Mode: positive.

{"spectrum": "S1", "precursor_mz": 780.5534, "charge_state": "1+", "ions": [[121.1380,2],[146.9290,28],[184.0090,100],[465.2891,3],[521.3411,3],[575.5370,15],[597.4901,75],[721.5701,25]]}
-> Ion formula probably C44H79NO8P+. Elutes at 55.8 min.

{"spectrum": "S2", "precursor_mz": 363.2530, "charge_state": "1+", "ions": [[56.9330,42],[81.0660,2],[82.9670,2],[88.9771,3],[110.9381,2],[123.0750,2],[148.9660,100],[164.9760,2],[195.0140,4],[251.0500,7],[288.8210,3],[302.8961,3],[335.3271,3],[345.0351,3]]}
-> Ion formula probably C22H35O4+. Much of the strong signal is not assigned to this ion. Elutes at 55.8 min.

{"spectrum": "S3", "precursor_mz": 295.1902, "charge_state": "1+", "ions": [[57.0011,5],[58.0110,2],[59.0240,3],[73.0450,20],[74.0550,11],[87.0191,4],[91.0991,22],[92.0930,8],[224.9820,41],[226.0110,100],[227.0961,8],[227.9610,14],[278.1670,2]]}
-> Reads as siloxane background ion. This scan alone may not settle the call. Elutes at 55.8 min.

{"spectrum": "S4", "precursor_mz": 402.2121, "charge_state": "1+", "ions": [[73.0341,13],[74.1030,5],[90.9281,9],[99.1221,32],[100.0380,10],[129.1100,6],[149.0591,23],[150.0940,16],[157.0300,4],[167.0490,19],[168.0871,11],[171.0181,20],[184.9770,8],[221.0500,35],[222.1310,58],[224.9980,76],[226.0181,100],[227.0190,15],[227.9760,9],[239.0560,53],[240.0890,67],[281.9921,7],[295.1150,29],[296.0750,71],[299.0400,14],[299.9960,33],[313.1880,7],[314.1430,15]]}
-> Ion formula probably C19H32NO8+. This scan alone may not settle the call. Much of the strong signal is not assigned to this ion. Elutes at 55.8 min.

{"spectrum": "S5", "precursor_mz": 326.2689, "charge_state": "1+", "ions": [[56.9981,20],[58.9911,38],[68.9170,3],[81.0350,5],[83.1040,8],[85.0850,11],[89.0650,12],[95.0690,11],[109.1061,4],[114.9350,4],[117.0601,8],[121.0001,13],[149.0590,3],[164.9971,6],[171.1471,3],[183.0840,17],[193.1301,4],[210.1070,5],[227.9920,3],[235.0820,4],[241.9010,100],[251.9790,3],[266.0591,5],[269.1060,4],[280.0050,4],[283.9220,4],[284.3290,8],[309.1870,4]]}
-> Ion formula probably C19H36NO3+. Much of the strong signal is not assigned to this ion. Elutes at 55.8 min.

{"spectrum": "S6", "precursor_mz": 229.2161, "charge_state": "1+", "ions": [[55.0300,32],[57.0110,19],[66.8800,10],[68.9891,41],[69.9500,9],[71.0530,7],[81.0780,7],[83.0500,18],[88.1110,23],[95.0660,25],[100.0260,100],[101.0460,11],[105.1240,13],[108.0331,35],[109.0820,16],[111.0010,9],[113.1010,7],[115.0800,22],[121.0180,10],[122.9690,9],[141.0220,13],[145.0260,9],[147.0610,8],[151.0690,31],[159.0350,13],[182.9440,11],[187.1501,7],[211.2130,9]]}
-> Ion formula probably C14H29O2+. Much of the strong signal is not assigned to this ion. Elutes at 55.8 min.

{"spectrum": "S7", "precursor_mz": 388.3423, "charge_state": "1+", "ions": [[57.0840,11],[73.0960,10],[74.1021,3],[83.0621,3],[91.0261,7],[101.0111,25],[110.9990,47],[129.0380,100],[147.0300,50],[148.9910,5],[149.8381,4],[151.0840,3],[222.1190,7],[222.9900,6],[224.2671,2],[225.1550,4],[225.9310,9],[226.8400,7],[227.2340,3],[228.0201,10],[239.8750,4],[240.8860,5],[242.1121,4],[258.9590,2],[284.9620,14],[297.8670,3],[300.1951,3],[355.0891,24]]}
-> Ion formula probably C22H46NO4+. This scan alone may not settle the call. Much of the strong signal is not assigned to this ion. Elutes at 55.8 min.

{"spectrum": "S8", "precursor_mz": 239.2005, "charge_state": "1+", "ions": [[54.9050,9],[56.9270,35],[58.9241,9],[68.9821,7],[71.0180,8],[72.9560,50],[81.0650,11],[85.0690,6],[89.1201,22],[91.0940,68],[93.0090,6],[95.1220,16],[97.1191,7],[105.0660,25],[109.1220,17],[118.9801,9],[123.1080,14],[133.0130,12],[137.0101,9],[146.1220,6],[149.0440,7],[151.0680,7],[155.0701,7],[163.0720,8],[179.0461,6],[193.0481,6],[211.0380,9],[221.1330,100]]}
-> Ion formula probably C15H27O2+. Much of the strong signal is not assigned to this ion. Elutes at 55.8 min.

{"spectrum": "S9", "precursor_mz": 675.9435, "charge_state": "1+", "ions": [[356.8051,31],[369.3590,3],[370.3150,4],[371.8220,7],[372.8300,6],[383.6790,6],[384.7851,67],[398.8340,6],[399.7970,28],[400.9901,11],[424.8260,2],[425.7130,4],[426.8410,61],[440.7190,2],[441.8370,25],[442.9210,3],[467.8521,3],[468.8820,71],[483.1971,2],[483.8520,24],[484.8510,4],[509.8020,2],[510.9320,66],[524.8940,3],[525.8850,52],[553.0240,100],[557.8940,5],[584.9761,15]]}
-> Reads as inorganic or metal-containing ion. Elutes at 55.8 min.

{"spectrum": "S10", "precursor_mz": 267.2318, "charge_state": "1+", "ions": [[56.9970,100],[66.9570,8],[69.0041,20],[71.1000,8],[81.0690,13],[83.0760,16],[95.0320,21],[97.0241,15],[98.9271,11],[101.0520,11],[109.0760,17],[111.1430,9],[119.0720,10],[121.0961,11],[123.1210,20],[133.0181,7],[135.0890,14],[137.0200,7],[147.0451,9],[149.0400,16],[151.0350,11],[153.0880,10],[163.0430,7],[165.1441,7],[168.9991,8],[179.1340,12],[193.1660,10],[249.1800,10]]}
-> Ion formula probably C17H31O2+. Much of the strong signal is not assigned to this ion. Elutes at 55.8 min.

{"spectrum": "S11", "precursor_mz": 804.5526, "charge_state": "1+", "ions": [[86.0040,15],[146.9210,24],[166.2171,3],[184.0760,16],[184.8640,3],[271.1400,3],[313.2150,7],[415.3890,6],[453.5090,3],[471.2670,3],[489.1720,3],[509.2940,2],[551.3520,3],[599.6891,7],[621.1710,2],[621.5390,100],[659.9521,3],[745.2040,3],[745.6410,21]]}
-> Tentatively the lipid PC 38:7 (C46H78NO8P, [M+H]+). Elutes at 55.8 min.
Annotated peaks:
- 184.0760 C12H10NO+
- 313.2150 C21H29O2+

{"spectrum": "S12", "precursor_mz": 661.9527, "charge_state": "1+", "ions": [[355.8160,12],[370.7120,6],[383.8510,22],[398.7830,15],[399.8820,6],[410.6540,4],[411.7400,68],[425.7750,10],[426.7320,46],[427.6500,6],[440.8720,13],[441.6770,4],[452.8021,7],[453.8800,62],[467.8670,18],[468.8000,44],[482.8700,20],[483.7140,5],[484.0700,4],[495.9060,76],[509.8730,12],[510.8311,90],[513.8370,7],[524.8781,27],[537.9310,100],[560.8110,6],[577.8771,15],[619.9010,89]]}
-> Reads as inorganic or metal-containing ion. Elutes at 55.8 min.

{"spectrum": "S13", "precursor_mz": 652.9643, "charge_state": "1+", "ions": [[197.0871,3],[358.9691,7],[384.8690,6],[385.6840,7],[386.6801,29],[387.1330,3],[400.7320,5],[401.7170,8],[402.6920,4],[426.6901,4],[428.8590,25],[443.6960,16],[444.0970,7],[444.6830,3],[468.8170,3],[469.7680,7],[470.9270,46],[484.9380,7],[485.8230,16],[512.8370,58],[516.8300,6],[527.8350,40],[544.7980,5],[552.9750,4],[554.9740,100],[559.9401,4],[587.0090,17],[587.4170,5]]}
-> Reads as inorganic or metal-containing ion. Elutes at 55.8 min.

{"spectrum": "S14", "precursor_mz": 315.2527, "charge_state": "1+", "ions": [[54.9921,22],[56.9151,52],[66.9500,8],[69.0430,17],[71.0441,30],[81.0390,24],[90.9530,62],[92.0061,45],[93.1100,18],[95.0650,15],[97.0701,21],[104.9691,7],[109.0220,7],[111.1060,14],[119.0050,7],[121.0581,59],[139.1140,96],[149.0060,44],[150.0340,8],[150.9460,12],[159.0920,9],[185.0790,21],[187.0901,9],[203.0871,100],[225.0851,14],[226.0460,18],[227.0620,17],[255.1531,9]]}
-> Ion formula probably C18H35O4+. This scan alone may not settle the call. Much of the strong signal is not assigned to this ion. Elutes at 55.8 min.

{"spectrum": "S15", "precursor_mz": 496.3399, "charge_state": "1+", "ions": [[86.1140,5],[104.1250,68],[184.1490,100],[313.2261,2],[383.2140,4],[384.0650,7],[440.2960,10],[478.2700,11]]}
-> Ion formula C24H51NO7P+; adduct and structure open. This scan alone may not settle the call. Much of the strong signal is not assigned to this ion. Elutes at 55.8 min.

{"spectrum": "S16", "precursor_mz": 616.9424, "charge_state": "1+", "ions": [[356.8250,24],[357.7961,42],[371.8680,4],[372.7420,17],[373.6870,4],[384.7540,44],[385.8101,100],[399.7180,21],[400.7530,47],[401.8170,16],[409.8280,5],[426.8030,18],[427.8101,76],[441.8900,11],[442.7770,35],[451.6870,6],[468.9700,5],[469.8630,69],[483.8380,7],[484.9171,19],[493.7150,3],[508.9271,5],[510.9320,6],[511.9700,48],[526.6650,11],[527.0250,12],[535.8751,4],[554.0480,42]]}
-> Reads as inorganic or metal-containing ion. Elutes at 55.8 min.

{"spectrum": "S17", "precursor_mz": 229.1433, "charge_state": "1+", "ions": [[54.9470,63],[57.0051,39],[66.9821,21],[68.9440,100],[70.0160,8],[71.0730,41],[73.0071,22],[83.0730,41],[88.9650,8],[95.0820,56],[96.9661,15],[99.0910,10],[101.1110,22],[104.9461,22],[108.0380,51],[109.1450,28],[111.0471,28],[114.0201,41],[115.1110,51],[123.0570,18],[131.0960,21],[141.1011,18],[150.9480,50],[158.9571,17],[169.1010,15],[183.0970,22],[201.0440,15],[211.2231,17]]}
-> Ion formula probably C12H21O4+. This ion alone may not settle the call. Elutes at 55.8 min.

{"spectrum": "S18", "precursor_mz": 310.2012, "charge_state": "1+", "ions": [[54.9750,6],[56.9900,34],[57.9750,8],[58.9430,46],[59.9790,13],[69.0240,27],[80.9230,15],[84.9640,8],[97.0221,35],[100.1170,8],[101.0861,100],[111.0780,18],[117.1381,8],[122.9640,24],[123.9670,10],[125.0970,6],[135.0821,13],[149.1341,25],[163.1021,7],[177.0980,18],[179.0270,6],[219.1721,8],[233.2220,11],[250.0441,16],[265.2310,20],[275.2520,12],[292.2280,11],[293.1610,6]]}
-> Ion formula probably C17H28NO4+. Much of the strong signal is not assigned to this ion. Elutes at 55.8 min.

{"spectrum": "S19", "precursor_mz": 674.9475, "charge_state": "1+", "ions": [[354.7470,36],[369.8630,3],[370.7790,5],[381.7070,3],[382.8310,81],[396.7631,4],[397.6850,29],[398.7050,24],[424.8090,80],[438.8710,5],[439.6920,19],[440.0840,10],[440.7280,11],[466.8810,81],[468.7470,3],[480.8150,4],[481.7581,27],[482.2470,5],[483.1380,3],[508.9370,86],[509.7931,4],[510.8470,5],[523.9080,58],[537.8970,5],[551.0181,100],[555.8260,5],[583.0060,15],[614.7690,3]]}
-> Reads as inorganic or metal-containing ion. Elutes at 55.8 min.

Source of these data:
Source: Homo sapiens
Acquired on: Orbitrap Eclipse
Study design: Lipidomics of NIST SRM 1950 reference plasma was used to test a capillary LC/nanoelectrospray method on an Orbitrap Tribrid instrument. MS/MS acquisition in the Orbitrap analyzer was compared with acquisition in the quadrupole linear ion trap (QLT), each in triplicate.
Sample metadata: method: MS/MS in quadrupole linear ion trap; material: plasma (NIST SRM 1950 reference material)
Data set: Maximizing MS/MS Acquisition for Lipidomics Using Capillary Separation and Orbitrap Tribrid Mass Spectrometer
Tags: lipidomics, nanoLC, tribrid instrument
